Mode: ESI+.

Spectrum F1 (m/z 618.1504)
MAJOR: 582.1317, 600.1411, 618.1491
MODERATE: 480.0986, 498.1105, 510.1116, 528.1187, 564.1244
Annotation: The ion is C27H30NaO15+. What was isolated is the M+1 isotope of that ion. Retention time: 192 s.

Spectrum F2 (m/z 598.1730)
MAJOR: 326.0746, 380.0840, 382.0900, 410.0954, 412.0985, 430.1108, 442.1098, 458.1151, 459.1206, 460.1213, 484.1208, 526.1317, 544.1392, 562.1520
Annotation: Precursor loses 2 H2O to 562.1520. Retention time: 200 s.

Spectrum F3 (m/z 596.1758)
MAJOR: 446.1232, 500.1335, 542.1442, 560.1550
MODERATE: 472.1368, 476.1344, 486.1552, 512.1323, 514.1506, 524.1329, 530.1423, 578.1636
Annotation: Best ion formula, uncertain: C30H30NO12+. Estimated probability 0.51. Retention time: 275 s.
Annotated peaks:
  446.1232 = C25H20NO7+
  476.1344 = C26H22NO8+
  486.1552 = C28H24NO7+
  500.1335 = C28H22NO8+ (C2H8O4 lost)
  514.1506 = C29H24NO8+ (CH6O4 lost)
  524.1329 = C30H22NO8+ (H8O4 lost)
  542.1442 = C30H24NO9+ (3 H2O lost)
  560.1550 = C30H26NO10+ (2 H2O lost)
  578.1636 = C30H28NO11+ (H2O lost)

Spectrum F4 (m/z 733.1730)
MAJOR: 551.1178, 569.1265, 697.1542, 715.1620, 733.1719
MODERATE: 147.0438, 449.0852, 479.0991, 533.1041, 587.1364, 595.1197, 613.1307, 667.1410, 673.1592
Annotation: Best ion formula, uncertain: C35H34NaO16+. Estimated probability 0.88. Retention time: 278 s.
Annotated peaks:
  147.0438 = C9H7O2+
  533.1041 = C26H22NaO11+
  587.1364 = C26H28NaO14+
  595.1197 = C31H24NaO11+
  613.1307 = C31H26NaO12+
  715.1620 = C35H32NaO15+ (H2O lost)
  733.1719 = precursor

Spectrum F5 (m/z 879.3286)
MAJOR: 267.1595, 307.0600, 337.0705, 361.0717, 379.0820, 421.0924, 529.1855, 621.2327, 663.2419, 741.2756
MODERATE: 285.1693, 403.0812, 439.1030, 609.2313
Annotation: Unknown. Retention time: 309 s.

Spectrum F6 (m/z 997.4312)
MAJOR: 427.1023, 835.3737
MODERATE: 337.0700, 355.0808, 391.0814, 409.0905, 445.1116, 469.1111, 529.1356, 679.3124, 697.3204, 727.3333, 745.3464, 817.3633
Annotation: Best ion formula, uncertain: C48H69O22+. Another ion of the same compound would help confirm this. Estimated probability 0.54. Retention time: 315 s.
Annotated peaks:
  337.0700 = C19H13O6+
  355.0808 = C19H15O7+
  391.0814 = C22H15O7+
  409.0905 = C22H17O8+
  427.1023 = C22H19O9+
  445.1116 = C22H21O10+
  469.1111 = C24H21O10+
  679.3124 = C38H47O11+
  697.3204 = C38H49O12+
  727.3333 = C39H51O13+
  817.3633 = C42H57O16+
  835.3737 = C42H59O17+

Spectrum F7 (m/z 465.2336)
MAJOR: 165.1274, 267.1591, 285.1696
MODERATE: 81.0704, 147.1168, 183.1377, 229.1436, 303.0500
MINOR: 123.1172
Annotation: Likely formula C21H36O11 ([M+H]+, ion C21H37O11+). Estimated probability 0.86. Retention time: 319 s.
Annotated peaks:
  81.0704 = C6H9+
  123.1172 = C9H15+
  147.1168 = C11H15+
  165.1274 = C11H17O+
  183.1377 = C11H19O2+
  229.1436 = C12H21O4+
  267.1591 = C15H23O4+
  285.1696 = C15H25O5+

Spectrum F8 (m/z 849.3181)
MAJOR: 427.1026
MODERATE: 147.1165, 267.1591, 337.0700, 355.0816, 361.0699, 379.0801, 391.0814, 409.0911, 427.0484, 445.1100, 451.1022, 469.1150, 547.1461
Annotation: Best ion formula, uncertain: C41H53O19+. Estimated probability 0.60. Retention time: 326 s.
Annotated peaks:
  147.1165 = C11H15+
  267.1591 = C15H23O4+
  337.0700 = C19H13O6+
  355.0816 = C19H15O7+
  361.0699 = C21H13O6+
  379.0801 = C21H15O7+
  391.0814 = C22H15O7+
  409.0911 = C22H17O8+
  427.1026 = C22H19O9+
  451.1022 = C24H19O9+
  469.1150 = C24H21O10+
  547.1461 = C26H27O13+

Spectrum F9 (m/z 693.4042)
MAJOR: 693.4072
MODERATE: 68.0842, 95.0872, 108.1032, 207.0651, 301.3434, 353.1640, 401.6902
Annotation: The ion is C32H62NaO14+. Another ion of the same compound would help confirm this. Retention time: 329 s.

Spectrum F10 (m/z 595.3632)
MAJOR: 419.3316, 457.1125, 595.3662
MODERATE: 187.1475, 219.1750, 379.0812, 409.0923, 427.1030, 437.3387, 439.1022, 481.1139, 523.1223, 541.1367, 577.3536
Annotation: Best ion formula, uncertain: C36H51O7+. Estimated probability 0.69. Retention time: 365 s.
Annotated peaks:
  187.1475 = C14H19+
  219.1750 = C15H23O+
  419.3316 = C30H43O+
  577.3536 = C36H49O6+ (H2O lost)
  595.3662 = precursor

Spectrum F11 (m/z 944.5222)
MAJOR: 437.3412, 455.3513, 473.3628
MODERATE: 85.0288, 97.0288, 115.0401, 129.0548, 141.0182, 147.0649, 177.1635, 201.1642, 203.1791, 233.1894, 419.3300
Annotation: Likely formula C47H74O18 ([M+NH4]+, ion C47H78NO18+). Estimated probability 0.82. Retention time: 378 s.
Annotated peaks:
  85.0288 = C4H5O2+
  97.0288 = C5H5O2+
  129.0548 = C6H9O3+
  141.0182 = C6H5O4+
  147.0649 = C6H11O4+
  177.1635 = C13H21+
  201.1642 = C15H21+
  203.1791 = C15H23+
  233.1894 = C16H25O+
  419.3300 = C30H43O+
  437.3412 = C30H45O2+
  455.3513 = C30H47O3+
  473.3628 = C30H49O4+

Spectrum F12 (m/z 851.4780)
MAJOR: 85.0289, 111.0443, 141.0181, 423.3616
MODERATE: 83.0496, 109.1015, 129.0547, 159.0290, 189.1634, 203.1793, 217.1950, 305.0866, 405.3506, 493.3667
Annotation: Best ion formula, uncertain: C45H71O15+. Estimated probability 0.82. Retention time: 407 s.
Annotated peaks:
  83.0496 = C5H7O+
  85.0289 = C4H5O2+
  109.1015 = C8H13+
  111.0443 = C6H7O2+
  129.0547 = C6H9O3+
  141.0181 = C6H5O4+
  159.0290 = C6H7O5+
  189.1634 = C14H21+
  203.1793 = C15H23+
  217.1950 = C16H25+
  305.0866 = C12H17O9+
  405.3506 = C30H45+
  423.3616 = C30H47O+
  493.3667 = C33H49O3+

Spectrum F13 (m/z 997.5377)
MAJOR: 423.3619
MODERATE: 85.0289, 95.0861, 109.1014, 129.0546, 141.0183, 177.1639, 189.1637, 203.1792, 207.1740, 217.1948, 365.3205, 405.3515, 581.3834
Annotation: By mass alone: 129.0546 C6H9O3+, 109.1014 C8H13+, 95.0861 C7H11+, 85.0289 C4H5O2+. Retention time: 433 s.

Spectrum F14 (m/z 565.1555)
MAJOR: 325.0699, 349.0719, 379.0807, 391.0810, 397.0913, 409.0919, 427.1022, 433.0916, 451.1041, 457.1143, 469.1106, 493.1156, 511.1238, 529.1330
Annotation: The ion is C26H29O14+. Likely class: Flavonoids. Estimated probability 1.00. Retention time: 434 s.
Annotated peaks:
  325.0699 = C18H13O6+
  397.0913 = C21H17O8+
  427.1022 = C22H19O9+
  433.0916 = C24H17O8+
  451.1041 = C24H19O9+
  457.1143 = C23H21O10+
  493.1156 = C26H21O10+ (H8O4 lost)
  511.1238 = C26H23O11+ (3 H2O lost)
  529.1330 = C26H25O12+ (2 H2O lost)

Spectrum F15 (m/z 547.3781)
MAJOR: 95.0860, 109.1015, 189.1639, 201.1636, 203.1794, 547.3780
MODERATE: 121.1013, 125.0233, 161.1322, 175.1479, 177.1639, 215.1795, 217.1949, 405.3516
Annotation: Best ion formula, uncertain: C36H51O4+. Estimated probability 0.82. Retention time: 438 s.
Annotated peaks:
  95.0860 = C7H11+
  109.1015 = C8H13+
  121.1013 = C9H13+
  125.0233 = C6H5O3+
  161.1322 = C12H17+
  175.1479 = C13H19+
  177.1639 = C13H21+
  189.1639 = C14H21+
  201.1636 = C15H21+
  203.1794 = C15H23+
  215.1795 = C16H23+
  217.1949 = C16H25+
  405.3516 = C30H45+
  547.3780 = precursor

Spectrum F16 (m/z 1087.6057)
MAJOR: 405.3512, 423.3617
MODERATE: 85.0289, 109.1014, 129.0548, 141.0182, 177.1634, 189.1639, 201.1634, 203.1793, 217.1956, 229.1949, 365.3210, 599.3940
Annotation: Best ion formula, uncertain: C55H91O21+. Estimated probability 0.59. Retention time: 440 s.
Annotated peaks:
  85.0289 = C4H5O2+
  109.1014 = C8H13+
  129.0548 = C6H9O3+
  141.0182 = C6H5O4+
  177.1634 = C13H21+
  189.1639 = C14H21+
  201.1634 = C15H21+
  203.1793 = C15H23+
  217.1956 = C16H25+
  229.1949 = C17H25+
  365.3210 = C27H41+
  405.3512 = C30H45+
  423.3617 = C30H47O+
  599.3940 = C36H55O7+

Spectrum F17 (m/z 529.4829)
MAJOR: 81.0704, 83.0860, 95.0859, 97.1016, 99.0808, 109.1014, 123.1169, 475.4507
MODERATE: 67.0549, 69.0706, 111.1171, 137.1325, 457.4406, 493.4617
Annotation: Likely formula C32H64O5 ([M+H]+, ion C32H65O5+). Estimated probability 0.81. Retention time: 449 s.
Annotated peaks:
  67.0549 = C5H7+
  69.0706 = C5H9+
  81.0704 = C6H9+
  83.0860 = C6H11+
  95.0859 = C7H11+
  97.1016 = C7H13+
  99.0808 = C6H11O+
  109.1014 = C8H13+
  111.1171 = C8H15+
  123.1169 = C9H15+
  137.1325 = C10H17+
  457.4406 = C32H57O+ (H8O4 lost)
  475.4507 = C32H59O2+ (3 H2O lost)
  493.4617 = C32H61O3+ (2 H2O lost)
Structure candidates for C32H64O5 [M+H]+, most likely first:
  2-[2,2,3,3-tetrakis(2-hydroxyethyl)cyclodocosyl]ethanol, OCCC1CCCCCCCCCCCCCCCCCCCC(CCO)(CCO)C1(CCO)CCO, p=11%
  cyclodotriacontane-1,1,2,2,3-pentol, OC1CCCCCCCCCCCCCCCCCCCCCCCCCCCCCC(O)(O)C1(O)O, p=7%
  something else, p=82%

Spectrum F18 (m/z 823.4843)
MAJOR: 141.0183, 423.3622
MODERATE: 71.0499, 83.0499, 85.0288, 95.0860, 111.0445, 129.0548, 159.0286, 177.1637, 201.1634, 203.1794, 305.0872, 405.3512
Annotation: Likely formula C44H70O14 ([M+H]+, ion C44H71O14+). Estimated probability 0.78. Retention time: 452 s.
Annotated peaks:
  71.0499 = C4H7O+
  83.0499 = C5H7O+
  85.0288 = C4H5O2+
  95.0860 = C7H11+
  111.0445 = C6H7O2+
  129.0548 = C6H9O3+
  141.0183 = C6H5O4+
  159.0286 = C6H7O5+
  177.1637 = C13H21+
  201.1634 = C15H21+
  203.1794 = C15H23+
  305.0872 = C12H17O9+
  405.3512 = C30H45+
  423.3622 = C30H47O+

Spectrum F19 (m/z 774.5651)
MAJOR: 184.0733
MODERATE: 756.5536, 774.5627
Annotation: Likely the lipid PC 34:2;O (C42H80NO9P, [M+H]+). Estimated probability 0.85. Retention time: 454 s.
Annotated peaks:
  184.0733 = C5H15NO4P+
  756.5536 = C42H79NO8P+ (H2O lost)
  774.5627 = precursor

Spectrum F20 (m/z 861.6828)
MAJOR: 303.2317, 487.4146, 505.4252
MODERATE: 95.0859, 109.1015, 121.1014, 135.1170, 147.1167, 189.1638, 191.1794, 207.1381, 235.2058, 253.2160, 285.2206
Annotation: By mass alone: 147.1167 C11H15+, 135.1170 C10H15+, 121.1014 C9H13+, 109.1015 C8H13+, 95.0859 C7H11+. Retention time: 474 s.

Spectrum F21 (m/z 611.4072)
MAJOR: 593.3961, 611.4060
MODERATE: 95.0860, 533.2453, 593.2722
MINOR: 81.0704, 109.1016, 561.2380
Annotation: Precursor loses H2O to 593.3961. By mass alone: 95.0860 C7H11+. Tentative formulas, best first: C39H56NaO4+ 0.24; C36H55N2O6+ 0.20. Retention time: 506 s.

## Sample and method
Species: Apios americana
Acquired on: Orbitrap Fusion
Setting: botanical garden, adult live plants
Dataset: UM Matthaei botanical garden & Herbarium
Tags: Plant peptides
